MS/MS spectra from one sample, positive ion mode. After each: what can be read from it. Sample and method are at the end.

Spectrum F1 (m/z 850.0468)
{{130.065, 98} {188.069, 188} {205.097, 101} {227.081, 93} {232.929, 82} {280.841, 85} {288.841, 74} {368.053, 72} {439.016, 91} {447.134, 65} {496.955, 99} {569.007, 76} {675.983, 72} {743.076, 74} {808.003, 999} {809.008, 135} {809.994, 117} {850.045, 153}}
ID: Mass differences fit C3H6 to 808.003. Small ions: 130.065 C9H8N+. Retention time: 175 s.

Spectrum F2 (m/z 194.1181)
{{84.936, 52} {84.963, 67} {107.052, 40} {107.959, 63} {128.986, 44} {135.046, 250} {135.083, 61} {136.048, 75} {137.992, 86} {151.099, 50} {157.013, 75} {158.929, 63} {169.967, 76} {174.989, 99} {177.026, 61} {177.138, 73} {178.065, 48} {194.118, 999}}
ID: Composition C11H16NO2+; not identified further. This scan alone may not settle the call. Retention time: 175 s.

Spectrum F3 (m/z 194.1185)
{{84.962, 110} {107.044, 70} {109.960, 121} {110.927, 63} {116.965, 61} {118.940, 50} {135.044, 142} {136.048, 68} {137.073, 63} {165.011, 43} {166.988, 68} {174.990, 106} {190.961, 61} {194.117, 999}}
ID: Ion formula probably C11H16NO2+. This scan alone may not settle the call. Retention time: 176 s.

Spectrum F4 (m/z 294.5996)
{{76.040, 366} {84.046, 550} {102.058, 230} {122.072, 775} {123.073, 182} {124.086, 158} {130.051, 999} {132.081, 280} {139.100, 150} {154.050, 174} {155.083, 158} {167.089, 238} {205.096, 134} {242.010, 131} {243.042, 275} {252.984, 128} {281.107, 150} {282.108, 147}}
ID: Small ions: 76.040 C2H6NO2+. Retention time: 177 s.

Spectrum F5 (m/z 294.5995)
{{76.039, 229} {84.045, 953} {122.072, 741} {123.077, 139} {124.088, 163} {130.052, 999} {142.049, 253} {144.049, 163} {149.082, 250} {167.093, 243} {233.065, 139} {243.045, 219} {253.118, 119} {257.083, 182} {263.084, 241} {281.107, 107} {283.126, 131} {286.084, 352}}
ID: Small ions: 84.045 C4H6NO+. Often a marker: 84.045 (glutamate or glutamine fragment); isomers are possible. Retention time: 178 s.

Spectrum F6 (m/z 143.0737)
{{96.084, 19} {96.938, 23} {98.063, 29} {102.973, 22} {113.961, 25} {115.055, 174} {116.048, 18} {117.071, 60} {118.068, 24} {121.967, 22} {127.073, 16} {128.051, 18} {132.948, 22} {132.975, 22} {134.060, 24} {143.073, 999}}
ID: Small ions: 128.051 C9H6N+, 115.055 C9H7+. Retention time: 179 s.

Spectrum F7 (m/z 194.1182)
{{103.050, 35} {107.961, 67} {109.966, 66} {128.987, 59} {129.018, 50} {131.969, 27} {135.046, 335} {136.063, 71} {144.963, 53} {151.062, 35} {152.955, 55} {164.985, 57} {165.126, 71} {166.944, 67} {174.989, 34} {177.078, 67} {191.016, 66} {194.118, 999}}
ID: Ion formula probably C11H16NO2+. This scan alone may not settle the call. Retention time: 180 s.

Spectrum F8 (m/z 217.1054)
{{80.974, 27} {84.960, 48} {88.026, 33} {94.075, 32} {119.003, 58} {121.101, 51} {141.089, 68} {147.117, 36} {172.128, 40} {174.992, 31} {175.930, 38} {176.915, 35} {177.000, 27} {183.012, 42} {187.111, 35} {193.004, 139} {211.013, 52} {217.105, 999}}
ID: Unassigned. Retention time: 180 s.

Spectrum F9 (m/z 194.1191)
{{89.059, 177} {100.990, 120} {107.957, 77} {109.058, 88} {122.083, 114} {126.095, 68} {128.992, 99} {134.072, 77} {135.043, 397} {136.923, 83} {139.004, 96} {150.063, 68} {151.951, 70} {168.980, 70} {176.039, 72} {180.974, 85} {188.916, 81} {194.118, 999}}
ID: Likely inorganic or metal-containing ion. This scan alone may not settle the call. Confidence 0.77. Retention time: 181 s.

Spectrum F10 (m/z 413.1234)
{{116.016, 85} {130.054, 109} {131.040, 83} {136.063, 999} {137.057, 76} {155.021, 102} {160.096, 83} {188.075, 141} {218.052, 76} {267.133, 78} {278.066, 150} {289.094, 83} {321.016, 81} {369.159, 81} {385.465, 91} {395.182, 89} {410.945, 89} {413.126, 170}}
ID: No confident match or formula. Retention time: 182 s.

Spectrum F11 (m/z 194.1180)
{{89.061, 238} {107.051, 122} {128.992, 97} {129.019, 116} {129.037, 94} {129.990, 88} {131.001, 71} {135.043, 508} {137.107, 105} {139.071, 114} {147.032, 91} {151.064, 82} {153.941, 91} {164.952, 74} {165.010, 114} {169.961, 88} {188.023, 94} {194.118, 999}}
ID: Ion formula probably C11H16NO2+. This scan alone may not settle the call. Retention time: 182 s.

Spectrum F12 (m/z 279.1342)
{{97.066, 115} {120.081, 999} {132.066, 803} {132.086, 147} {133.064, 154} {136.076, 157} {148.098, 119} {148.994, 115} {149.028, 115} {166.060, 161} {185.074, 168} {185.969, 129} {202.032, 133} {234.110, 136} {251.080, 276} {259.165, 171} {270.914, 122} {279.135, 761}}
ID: Ion formula probably C14H19N2O4+. Likely class: Carboxylic acids and derivatives. Confidence 0.66. Retention time: 182 s.
Ranked candidates for C14H18N2O4 [M+H]+: NC(Cc1ccccc1)C(=O)N1CC(O)CC1C(=O)O, p=40%; COCC(=O)N(c1c(C)cccc1C)N1CCOC1=O, p=10%; something else, p=50%
Fragment ions: m/z 97.066 C6H9O+; m/z 120.081 C8H10N+; m/z 132.066 C5H10NO3+; m/z 136.076 C8H10NO+; m/z 148.098 C6H14NO3+; m/z 279.135 precursor

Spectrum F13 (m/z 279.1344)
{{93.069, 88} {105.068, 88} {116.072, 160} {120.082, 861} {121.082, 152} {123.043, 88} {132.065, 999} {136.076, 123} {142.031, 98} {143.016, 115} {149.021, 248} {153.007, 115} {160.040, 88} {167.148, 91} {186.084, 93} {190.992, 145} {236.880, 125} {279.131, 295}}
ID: Ion formula probably C14H19N2O4+. Likely class: Carboxylic acids and derivatives. Confidence 0.61. Retention time: 183 s.
Ranked candidates for C14H18N2O4 [M+H]+: NC(Cc1ccccc1)C(=O)N1CC(O)CC1C(=O)O, p=44%; something else, p=56%
Fragment ions: m/z 93.069 C7H9+; m/z 116.072 C5H10NO2+; m/z 120.082 C8H10N+; m/z 132.065 C5H10NO3+; m/z 136.076 C8H10NO+; m/z 160.040 C9H6NO2+

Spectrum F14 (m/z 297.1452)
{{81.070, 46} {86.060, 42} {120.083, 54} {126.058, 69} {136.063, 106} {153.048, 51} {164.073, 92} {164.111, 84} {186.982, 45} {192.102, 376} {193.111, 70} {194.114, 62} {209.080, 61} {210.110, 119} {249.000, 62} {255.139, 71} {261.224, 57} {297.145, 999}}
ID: Ion formula probably C14H21N2O5+. This spectrum alone may not be enough to confirm it. Retention time: 183 s.

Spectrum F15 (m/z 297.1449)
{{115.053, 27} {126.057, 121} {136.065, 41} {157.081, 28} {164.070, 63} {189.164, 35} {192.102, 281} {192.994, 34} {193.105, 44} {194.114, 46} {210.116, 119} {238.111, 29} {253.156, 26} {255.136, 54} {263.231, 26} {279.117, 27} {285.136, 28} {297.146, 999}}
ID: Ion formula probably C14H21N2O5+. This spectrum alone may not be enough to confirm it. Retention time: 184 s.

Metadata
Species: Mus musculus
Acquired on: maXis 4G
Study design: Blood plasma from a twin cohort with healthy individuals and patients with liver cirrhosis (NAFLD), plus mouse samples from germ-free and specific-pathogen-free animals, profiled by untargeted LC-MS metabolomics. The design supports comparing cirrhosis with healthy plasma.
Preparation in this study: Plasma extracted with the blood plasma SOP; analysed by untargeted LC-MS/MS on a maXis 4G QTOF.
Sample: group: specific-pathogen-free mouse
Title: Nobel twin study blood plasma
Repository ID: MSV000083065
